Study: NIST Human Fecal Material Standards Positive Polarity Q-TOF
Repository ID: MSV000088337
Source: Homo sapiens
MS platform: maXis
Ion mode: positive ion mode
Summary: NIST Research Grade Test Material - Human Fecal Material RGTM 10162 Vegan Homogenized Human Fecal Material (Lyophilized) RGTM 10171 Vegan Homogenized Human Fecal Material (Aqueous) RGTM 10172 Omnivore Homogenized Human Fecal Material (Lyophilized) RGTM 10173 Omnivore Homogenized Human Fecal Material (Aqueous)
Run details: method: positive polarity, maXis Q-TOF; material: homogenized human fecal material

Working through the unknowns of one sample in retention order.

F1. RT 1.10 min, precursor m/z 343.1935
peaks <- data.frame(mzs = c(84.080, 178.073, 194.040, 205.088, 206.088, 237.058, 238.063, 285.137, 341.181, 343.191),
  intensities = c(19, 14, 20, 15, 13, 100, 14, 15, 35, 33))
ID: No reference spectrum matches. Formula: undetermined. By mass alone: 84.080 C5H10N+. Often a marker: 84.080 (lysine or pipecolate immonium); isomers are possible.

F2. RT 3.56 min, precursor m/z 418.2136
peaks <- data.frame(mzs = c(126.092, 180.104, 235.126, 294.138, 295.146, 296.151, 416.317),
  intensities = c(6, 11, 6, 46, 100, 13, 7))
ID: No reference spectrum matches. Tentative formulas, best first: C25H28N3O3+, score 0.31.

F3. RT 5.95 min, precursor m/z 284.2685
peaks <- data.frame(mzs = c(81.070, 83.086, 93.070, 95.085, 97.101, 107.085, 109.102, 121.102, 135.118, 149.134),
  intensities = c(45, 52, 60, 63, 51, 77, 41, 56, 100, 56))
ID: The ion is C18H35O2+. What was isolated is the M+1 isotope of that ion. (p = 0.91)

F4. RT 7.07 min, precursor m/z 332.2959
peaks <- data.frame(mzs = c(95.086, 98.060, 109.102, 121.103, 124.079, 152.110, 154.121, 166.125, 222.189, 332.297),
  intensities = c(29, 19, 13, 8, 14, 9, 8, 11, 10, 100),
  ann = c("C7H11+", "C5H8NO+", "C8H13+", "C9H13+", NA, NA, NA, "C10H16NO+ (C12H22 lost)", NA, "C22H38NO+ precursor"))
ID: Ion formula probably C22H38NO+. (p = 0.50)
